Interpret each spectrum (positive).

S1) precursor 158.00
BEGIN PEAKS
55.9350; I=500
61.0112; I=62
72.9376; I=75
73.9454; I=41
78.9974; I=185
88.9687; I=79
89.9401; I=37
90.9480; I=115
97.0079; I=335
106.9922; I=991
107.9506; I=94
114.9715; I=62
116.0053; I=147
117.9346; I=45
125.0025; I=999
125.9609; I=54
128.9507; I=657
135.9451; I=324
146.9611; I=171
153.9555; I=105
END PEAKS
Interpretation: Reads as inorganic or metal-containing ion. Estimated probability 0.80. Elutes at 1.2 min.

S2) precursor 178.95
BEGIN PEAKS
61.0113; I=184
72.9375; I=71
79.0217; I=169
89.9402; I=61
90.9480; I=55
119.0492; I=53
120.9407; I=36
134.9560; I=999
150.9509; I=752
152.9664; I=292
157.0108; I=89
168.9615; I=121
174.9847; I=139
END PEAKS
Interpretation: Reads as inorganic or metal-containing ion. Estimated probability 0.80. Elutes at 1.2 min.

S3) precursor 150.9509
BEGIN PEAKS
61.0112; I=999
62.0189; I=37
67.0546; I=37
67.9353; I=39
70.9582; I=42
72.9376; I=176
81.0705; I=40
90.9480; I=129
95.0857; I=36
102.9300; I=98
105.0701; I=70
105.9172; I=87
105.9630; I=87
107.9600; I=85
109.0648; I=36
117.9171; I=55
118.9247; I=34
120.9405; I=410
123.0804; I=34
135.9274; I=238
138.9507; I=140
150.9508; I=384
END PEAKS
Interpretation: Reads as inorganic or metal-containing ion. Estimated probability 0.80. Elutes at 1.2 min.

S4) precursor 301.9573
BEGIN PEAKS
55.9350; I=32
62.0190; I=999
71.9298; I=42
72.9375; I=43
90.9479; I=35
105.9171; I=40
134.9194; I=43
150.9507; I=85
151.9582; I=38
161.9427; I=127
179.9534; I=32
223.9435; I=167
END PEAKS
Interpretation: Reads as inorganic or metal-containing ion. Estimated probability 0.80. Elutes at 1.2 min.

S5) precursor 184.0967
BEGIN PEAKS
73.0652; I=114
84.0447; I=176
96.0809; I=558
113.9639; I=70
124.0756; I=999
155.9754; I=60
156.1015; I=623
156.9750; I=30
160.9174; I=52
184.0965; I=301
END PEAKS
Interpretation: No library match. No formula scored well. Fragments with one fitting formula: 124.0756 C7H10NO+, 96.0809 C6H10N+, 84.0447 C4H6NO+, 73.0652 C4H9O+. Often a marker: 84.0447 (glutamate or glutamine fragment); isomers are possible. Elutes at 1.2 min.

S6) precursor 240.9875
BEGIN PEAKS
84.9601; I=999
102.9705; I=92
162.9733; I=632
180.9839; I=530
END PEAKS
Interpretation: Reads as inorganic or metal-containing ion. Estimated probability 0.80. Elutes at 1.2 min.

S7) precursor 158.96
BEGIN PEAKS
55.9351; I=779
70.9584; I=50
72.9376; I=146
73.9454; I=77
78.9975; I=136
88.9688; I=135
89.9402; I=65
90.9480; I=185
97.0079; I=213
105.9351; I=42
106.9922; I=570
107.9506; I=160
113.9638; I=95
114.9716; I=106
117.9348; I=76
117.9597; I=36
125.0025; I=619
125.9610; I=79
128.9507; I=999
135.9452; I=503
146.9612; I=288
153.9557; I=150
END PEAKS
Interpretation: Reads as inorganic or metal-containing ion. Estimated probability 0.80. Elutes at 1.2 min.

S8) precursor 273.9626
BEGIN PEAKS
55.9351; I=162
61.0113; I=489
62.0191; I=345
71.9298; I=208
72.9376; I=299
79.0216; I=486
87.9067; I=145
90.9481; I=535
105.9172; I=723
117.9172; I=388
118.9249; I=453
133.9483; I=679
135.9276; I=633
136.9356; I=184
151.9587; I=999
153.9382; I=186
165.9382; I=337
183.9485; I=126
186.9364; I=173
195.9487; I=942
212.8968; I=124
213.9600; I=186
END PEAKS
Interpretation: Reads as inorganic or metal-containing ion. Estimated probability 0.80. Elutes at 1.1 min.

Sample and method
Species: Euphorbiaceae
Instrument: Q-Exactive Plus
Preparation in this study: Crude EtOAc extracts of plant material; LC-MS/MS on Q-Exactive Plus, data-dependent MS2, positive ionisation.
Setting: New Caledonia
Material: plant crude extract
Extract: ethyl acetate
Method: Q-Exactive Plus, ddMS2, positive mode
Dataset: New Caledonian Euphorbiaceae part2
